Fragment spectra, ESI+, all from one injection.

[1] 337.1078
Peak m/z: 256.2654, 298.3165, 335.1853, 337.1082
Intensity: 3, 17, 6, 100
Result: Best ion formula, uncertain: C18H18NaO5+. This scan alone may not settle the call. RT 545 s.

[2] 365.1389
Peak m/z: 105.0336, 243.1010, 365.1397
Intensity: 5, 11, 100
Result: Best ion formula, uncertain: C20H22NaO5+. Estimated probability 0.63. RT 560 s.
Ranked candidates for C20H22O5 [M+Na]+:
- Di(propylene glycol) dibenzoate, CC(COCC(C)OC(=O)c1ccccc1)OC(=O)c1ccccc1 0.29
- 2-(2-benzoyloxypropoxy)propyl benzoate, CC(COC(=O)c1ccccc1)OCC(C)OC(=O)c1ccccc1 0.09
- 3-(3-benzoyloxypropoxy)propyl benzoate, O=C(OCCCOCCCOC(=O)c1ccccc1)c1ccccc1 0.06
- [2-(benzoyloxymethyl)-2-(hydroxymethyl)butyl] benzoate, CCC(CO)(COC(=O)c1ccccc1)COC(=O)c1ccccc1 0.05
- other 0.51
Fragment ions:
- m/z 105.0336 C7H5O+
- m/z 365.1397 C20H22NaO5+ (precursor)

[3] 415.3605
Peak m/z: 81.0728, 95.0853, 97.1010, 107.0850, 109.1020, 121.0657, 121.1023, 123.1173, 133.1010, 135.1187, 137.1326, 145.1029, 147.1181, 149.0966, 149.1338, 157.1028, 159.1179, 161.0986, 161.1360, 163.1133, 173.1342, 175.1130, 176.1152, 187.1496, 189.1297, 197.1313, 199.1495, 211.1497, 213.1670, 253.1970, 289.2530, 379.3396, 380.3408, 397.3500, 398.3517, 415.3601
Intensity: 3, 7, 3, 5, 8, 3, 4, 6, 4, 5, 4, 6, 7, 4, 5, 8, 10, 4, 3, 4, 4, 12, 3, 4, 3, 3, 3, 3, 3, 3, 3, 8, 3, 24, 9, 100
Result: Likely formula C28H46O2 ([M+H]+, ion C28H47O2+). This scan alone may not settle the call. Estimated probability 0.77. RT 549 s.
Ranked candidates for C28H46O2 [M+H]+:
- CC(C)C(C)CCC(C)C1CCC2C3C(C=O)=C4CC(O)CCC4(C)C3CCC12C 0.16
- CCC(CCCC1CCC2C3C(=O)C=C4CC(O)CCC4(C)C3CCC12C)C(C)C 0.09
- CC(CCCC(C)(C)C)C1CCC2C3C(=O)C=C4CC(O)CCC4(C)C3CCC12C 0.07
- 7-Ketocampesterol, CC(C)C(C)CCC(C)C1CCC2C3C(=O)C=C4CC(O)CCC4(C)C3CCC12C 0.06
- C=C1C(O)CC(=CC=C2CCCC3(C)C2CCC3C(C)CCCC(C)(C)C)CC1O 0.04
- other 0.58
Fragment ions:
- m/z 95.0853 C7H11+
- m/z 97.1010 C7H13+
- m/z 107.0850 C8H11+
- m/z 109.1020 C8H13+
- m/z 121.0657 C8H9O+
- m/z 121.1023 C9H13+
- m/z 123.1173 C9H15+
- m/z 133.1010 C10H13+
- m/z 135.1187 C10H15+
- m/z 137.1326 C10H17+
- m/z 145.1029 C11H13+
- m/z 147.1181 C11H15+
- m/z 149.0966 C10H13O+
- m/z 149.1338 C11H17+
- m/z 157.1028 C12H13+
- m/z 159.1179 C12H15+
- m/z 161.0986 C11H13O+
- m/z 163.1133 C11H15O+
- m/z 173.1342 C13H17+
- m/z 175.1130 C12H15O+
- m/z 187.1496 C14H19+
- m/z 189.1297 C13H17O+
- m/z 197.1313 C15H17+
- m/z 199.1495 C15H19+
- m/z 211.1497 C16H19+
- m/z 213.1670 C16H21+
- m/z 289.2530 C20H33O+
- m/z 379.3396 C28H43+
- m/z 397.3500 C28H45O+
- m/z 415.3601 C28H47O2+ (precursor)

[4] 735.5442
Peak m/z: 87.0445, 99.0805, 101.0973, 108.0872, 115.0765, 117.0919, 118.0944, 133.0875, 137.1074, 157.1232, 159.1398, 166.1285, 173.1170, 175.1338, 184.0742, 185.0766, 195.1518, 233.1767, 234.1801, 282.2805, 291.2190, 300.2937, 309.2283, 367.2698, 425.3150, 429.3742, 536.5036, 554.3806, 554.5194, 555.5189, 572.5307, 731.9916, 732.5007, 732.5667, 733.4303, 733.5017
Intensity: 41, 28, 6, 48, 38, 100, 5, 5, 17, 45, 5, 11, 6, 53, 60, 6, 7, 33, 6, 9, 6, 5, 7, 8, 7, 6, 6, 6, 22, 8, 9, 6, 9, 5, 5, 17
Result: Best ion formula, uncertain: C42H76N2O6P+. This scan alone may not settle the call. Estimated probability 0.86. RT 565 s.
Fragment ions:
- m/z 87.0445 C4H7O2+
- m/z 99.0805 C6H11O+
- m/z 101.0973 C6H13O+
- m/z 115.0765 C6H11O2+
- m/z 117.0919 C6H13O2+
- m/z 137.1074 C8H13N2+
- m/z 157.1232 C9H17O2+
- m/z 159.1398 C9H19O2+
- m/z 173.1170 C9H17O3+
- m/z 175.1338 C9H19O3+
- m/z 184.0742 C5H15NO4P+
- m/z 282.2805 C18H36NO+
- m/z 300.2937 C18H38NO2+
- m/z 367.2698 C17H40N2O4P+

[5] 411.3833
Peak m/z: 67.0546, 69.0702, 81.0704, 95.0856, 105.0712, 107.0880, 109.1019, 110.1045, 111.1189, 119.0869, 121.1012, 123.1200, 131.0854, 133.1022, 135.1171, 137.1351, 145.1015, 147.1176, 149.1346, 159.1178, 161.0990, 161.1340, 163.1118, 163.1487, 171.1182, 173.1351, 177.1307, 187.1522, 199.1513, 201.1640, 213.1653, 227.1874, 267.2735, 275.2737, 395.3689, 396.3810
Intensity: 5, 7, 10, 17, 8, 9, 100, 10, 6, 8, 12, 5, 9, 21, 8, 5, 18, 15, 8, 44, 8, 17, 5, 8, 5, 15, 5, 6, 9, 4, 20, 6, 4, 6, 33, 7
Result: Likely formula C26H50O3 ([M+H]+, ion C26H51O3+). This scan alone may not settle the call. Estimated probability 0.86. RT 556 s.
Fragment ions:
- m/z 67.0546 C5H7+
- m/z 69.0702 C5H9+
- m/z 81.0704 C6H9+
- m/z 95.0856 C7H11+
- m/z 105.0712 C8H9+
- m/z 109.1019 C8H13+
- m/z 111.1189 C8H15+
- m/z 119.0869 C9H11+
- m/z 121.1012 C9H13+
- m/z 131.0854 C10H11+
- m/z 133.1022 C10H13+
- m/z 135.1171 C10H15+
- m/z 145.1015 C11H13+
- m/z 147.1176 C11H15+
- m/z 149.1346 C11H17+
- m/z 159.1178 C12H15+
- m/z 161.1340 C12H17+
- m/z 163.1118 C11H15O+
- m/z 163.1487 C12H19+
- m/z 173.1351 C13H17+
- m/z 201.1640 C15H21+

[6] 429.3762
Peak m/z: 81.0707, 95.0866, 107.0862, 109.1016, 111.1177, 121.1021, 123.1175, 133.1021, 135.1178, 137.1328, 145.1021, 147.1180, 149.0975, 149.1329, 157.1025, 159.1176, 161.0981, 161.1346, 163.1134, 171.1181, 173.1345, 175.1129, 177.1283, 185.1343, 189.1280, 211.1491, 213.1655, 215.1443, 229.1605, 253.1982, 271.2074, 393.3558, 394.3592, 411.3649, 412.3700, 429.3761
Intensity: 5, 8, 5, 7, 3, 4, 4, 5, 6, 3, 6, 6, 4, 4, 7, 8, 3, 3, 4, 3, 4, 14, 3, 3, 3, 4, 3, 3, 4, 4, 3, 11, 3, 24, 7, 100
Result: [M+H]+ of C29H48O2; a weak lead is CCC(CCC(C)C1CCC2C3C(=O)C=C4CC(O)CCC4(C)C3CCC12C)C(C)C or something close to it. Estimated probability 0.51. RT 563 s.
Ranked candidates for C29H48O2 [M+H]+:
- CCC(CCC(C)C1CCC2C3C(=O)C=C4CC(O)CCC4(C)C3CCC12C)C(C)C 0.24
- 6alpha-hydroxystigmast-4-en-3-one, CCC(CCC(C)C1CCC2C3CC(O)C4=CC(=O)CCC4(C)C3CCC12C)C(C)C 0.10
- CCC(CCC(C)C1CCC2C3C(C=O)=C4CC(O)CCC4(C)C3CCC12C)C(C)C 0.05
- other 0.61
Fragment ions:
- m/z 81.0707 C6H9+
- m/z 95.0866 C7H11+
- m/z 107.0862 C8H11+
- m/z 109.1016 C8H13+
- m/z 111.1177 C8H15+
- m/z 121.1021 C9H13+
- m/z 123.1175 C9H15+
- m/z 133.1021 C10H13+
- m/z 135.1178 C10H15+
- m/z 137.1328 C10H17+
- m/z 145.1021 C11H13+
- m/z 147.1180 C11H15+
- m/z 149.0975 C10H13O+
- m/z 149.1329 C11H17+
- m/z 157.1025 C12H13+
- m/z 159.1176 C12H15+
- m/z 161.0981 C11H13O+
- m/z 161.1346 C12H17+
- m/z 163.1134 C11H15O+
- m/z 171.1181 C13H15+
- m/z 173.1345 C13H17+
- m/z 175.1129 C12H15O+
- m/z 177.1283 C12H17O+
- m/z 185.1343 C14H17+
- m/z 189.1280 C13H17O+
- m/z 211.1491 C16H19+
- m/z 213.1655 C16H21+
- m/z 215.1443 C15H19O+
- m/z 229.1605 C16H21O+
- m/z 271.2074 C19H27O+
- m/z 393.3558 C29H45+
- m/z 411.3649 C29H47O+
- m/z 429.3761 C29H49O2+ (precursor)

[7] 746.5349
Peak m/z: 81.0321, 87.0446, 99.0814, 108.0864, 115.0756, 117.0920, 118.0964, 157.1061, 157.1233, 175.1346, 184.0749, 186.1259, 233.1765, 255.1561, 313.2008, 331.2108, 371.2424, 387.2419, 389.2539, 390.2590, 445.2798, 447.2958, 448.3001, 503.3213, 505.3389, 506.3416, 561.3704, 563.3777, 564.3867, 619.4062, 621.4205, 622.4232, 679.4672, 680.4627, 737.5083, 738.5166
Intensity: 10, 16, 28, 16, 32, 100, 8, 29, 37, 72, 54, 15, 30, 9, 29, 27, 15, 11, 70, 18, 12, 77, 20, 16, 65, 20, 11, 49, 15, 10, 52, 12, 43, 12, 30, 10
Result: Fragments with one fitting formula: 87.0446 C4H7O2+. Candidate ion formulas, none certain: C40H77NO9P+ (score 0.30, explains 92%). RT 565 s.

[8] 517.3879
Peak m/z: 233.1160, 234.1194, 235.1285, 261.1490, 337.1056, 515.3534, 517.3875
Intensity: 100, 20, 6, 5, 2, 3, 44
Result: Likely formula C30H54O5 ([M+Na]+, ion C30H54NaO5+). Estimated probability 0.88. RT 583 s.

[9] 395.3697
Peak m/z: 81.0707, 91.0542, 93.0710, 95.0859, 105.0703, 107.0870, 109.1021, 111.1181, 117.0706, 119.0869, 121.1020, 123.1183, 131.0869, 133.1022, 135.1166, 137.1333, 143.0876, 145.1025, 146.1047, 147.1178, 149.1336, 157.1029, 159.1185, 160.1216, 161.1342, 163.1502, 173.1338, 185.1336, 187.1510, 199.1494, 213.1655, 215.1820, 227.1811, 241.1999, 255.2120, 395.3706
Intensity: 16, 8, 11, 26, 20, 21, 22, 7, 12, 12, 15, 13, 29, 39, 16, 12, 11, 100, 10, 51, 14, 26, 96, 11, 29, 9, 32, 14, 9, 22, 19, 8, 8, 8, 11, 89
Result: Best ion formula, uncertain: C29H47+. Class: Steroids and steroid derivatives. Estimated probability 0.88. RT 552 s.
Ranked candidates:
- Ikshusterol, CCC(CCC(C)C1CCC2C3C(O)C=C4CC(O)CCC4(C)C3CCC12C)C(C)C as [M+H-2H2O]+ 0.19
- Stigmast-4-ene-3,6-diol, CCC(CCC(C)C1CCC2C3CC(O)C4=CC(O)CCC4(C)C3CCC12C)C(C)C as [M+H-2H2O]+ 0.04
- CCC(CCC(C)C1CCC2C3C=CC4=CC=CCC4(C)C3CCC12C)C(C)C as [M+H]+ 0.04
- other 0.73
Fragment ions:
- m/z 81.0707 C6H9+
- m/z 91.0542 C7H7+
- m/z 93.0710 C7H9+
- m/z 95.0859 C7H11+
- m/z 105.0703 C8H9+
- m/z 107.0870 C8H11+
- m/z 109.1021 C8H13+
- m/z 111.1181 C8H15+
- m/z 117.0706 C9H9+
- m/z 119.0869 C9H11+
- m/z 121.1020 C9H13+
- m/z 123.1183 C9H15+
- m/z 131.0869 C10H11+
- m/z 133.1022 C10H13+
- m/z 135.1166 C10H15+
- m/z 137.1333 C10H17+
- m/z 143.0876 C11H11+
- m/z 145.1025 C11H13+
- m/z 147.1178 C11H15+
- m/z 149.1336 C11H17+
- m/z 157.1029 C12H13+
- m/z 159.1185 C12H15+
- m/z 161.1342 C12H17+
- m/z 163.1502 C12H19+
- m/z 173.1338 C13H17+
- m/z 185.1336 C14H17+
- m/z 187.1510 C14H19+
- m/z 199.1494 C15H19+
- m/z 213.1655 C16H21+
- m/z 215.1820 C16H23+
- m/z 227.1811 C17H23+
- m/z 255.2120 C19H27+
- m/z 395.3706 C29H47+ (precursor)

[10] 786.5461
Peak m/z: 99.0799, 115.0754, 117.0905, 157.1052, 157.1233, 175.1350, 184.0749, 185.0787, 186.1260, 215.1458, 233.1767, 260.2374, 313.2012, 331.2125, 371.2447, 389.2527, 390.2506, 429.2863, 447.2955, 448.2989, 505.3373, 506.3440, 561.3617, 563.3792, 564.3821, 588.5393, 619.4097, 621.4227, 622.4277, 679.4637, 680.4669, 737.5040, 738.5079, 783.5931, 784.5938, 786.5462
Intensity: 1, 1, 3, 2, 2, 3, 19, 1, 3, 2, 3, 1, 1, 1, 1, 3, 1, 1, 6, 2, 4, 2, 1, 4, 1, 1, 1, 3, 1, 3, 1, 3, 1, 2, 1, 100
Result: Best ion formula, uncertain: C44H78NNaO7P+. This ion alone may not settle the call. Estimated probability 0.76. RT 576 s.
Fragment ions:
- m/z 99.0799 C6H11O+
- m/z 115.0754 C6H11O2+
- m/z 117.0905 C6H13O2+
- m/z 157.1233 C9H17O2+
- m/z 175.1350 C9H19O3+
- m/z 186.1260 C11H17NNa+
- m/z 215.1458 C15H19O+
- m/z 233.1767 C12H25O4+
- m/z 786.5462 C44H78NNaO7P+ (precursor)

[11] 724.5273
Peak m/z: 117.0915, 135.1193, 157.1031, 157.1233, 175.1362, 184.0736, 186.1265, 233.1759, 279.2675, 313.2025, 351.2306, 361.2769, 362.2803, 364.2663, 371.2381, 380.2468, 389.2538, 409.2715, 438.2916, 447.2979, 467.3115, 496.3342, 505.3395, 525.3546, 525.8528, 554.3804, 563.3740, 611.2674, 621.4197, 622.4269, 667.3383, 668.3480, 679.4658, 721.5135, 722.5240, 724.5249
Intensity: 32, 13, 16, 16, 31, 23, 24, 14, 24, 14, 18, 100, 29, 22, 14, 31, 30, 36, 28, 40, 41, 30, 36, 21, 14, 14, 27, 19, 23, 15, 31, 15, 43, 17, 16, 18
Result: Probably PE O-36:5, C41H74NO7P, as [M+H]+. This scan alone may not settle the call. Estimated probability 0.71. RT 563 s.
Fragment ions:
- m/z 117.0915 C6H13O2+
- m/z 135.1193 C10H15+
- m/z 157.1031 C12H13+
- m/z 157.1233 C9H17O2+
- m/z 184.0736 C5H15NO4P+
- m/z 233.1759 C12H25O4+
- m/z 279.2675 C19H35O+
- m/z 361.2769 C23H37O3+
- m/z 409.2715 C20H42O6P+
- m/z 467.3115 C23H48O7P+
- m/z 622.4269 C35H61NO6P+
- m/z 679.4658 C39H68O7P+
- m/z 724.5249 C41H75NO7P+ (precursor)

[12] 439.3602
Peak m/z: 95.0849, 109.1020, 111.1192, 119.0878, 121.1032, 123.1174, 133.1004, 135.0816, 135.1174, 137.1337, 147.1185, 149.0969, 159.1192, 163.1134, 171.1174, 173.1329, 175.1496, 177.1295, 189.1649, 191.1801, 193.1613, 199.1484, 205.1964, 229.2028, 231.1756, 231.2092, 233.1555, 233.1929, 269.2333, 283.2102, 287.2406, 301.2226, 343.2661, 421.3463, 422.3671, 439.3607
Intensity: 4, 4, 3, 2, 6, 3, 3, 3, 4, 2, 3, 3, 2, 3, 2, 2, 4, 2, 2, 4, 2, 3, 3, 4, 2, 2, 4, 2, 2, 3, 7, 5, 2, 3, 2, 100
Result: Likely formula C30H46O2 ([M+H]+, ion C30H47O2+). Estimated probability 0.82. RT 547 s.
Fragment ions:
- m/z 95.0849 C7H11+
- m/z 109.1020 C8H13+
- m/z 111.1192 C8H15+
- m/z 119.0878 C9H11+
- m/z 121.1032 C9H13+
- m/z 123.1174 C9H15+
- m/z 133.1004 C10H13+
- m/z 135.0816 C9H11O+
- m/z 135.1174 C10H15+
- m/z 137.1337 C10H17+
- m/z 147.1185 C11H15+
- m/z 149.0969 C10H13O+
- m/z 159.1192 C12H15+
- m/z 163.1134 C11H15O+
- m/z 171.1174 C13H15+
- m/z 173.1329 C13H17+
- m/z 175.1496 C13H19+
- m/z 177.1295 C12H17O+
- m/z 189.1649 C14H21+
- m/z 191.1801 C14H23+
- m/z 193.1613 C13H21O+
- m/z 199.1484 C15H19+
- m/z 205.1964 C15H25+
- m/z 231.1756 C16H23O+
- m/z 231.2092 C17H27+
- m/z 233.1555 C15H21O2+
- m/z 233.1929 C16H25O+
- m/z 283.2102 C20H27O+
- m/z 287.2406 C20H31O+
- m/z 343.2661 C23H35O2+
- m/z 421.3463 C30H45O+
- m/z 439.3607 C30H47O2+ (precursor)

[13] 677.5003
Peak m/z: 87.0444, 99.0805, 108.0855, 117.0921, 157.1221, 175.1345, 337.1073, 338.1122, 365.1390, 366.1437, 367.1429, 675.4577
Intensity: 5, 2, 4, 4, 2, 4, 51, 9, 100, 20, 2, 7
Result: Fragments with one fitting formula: 87.0444 C4H7O2+. Candidate ion formulas, none certain: C38H70NaO8+ (score 0.10, explains 80%). RT 543 s.

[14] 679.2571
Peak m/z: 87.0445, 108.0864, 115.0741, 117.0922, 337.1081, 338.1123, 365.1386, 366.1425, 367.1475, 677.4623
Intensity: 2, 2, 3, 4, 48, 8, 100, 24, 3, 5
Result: Candidate ion formulas, none certain: C40H39O10+ (score 0.13, explains 84%). RT 544 s.

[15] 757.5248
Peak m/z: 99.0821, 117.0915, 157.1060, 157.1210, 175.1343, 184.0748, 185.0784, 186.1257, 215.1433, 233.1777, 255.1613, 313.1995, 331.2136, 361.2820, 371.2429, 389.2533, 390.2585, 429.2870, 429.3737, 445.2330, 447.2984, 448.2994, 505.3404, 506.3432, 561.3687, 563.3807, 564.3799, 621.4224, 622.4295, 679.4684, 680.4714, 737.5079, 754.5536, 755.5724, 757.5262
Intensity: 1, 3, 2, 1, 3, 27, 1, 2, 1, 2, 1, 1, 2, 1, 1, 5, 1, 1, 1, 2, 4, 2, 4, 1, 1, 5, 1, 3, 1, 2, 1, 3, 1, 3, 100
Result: Best ion formula, uncertain: C42H75N2NaO6P+. This ion alone may not settle the call. Estimated probability 0.82. RT 564 s.
Fragment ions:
- m/z 99.0821 C6H11O+
- m/z 117.0915 C6H13O2+
- m/z 175.1343 C9H19O3+
- m/z 186.1257 C11H17NNa+
- m/z 757.5262 C42H75N2NaO6P+ (precursor)

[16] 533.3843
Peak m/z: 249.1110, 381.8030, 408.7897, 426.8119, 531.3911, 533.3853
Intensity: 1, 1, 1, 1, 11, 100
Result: Best ion formula, uncertain: C30H54NaO6+. This ion alone may not settle the call. RT 567 s.

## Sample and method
Organism: Homo sapiens
Acquired on: maXis
Preparation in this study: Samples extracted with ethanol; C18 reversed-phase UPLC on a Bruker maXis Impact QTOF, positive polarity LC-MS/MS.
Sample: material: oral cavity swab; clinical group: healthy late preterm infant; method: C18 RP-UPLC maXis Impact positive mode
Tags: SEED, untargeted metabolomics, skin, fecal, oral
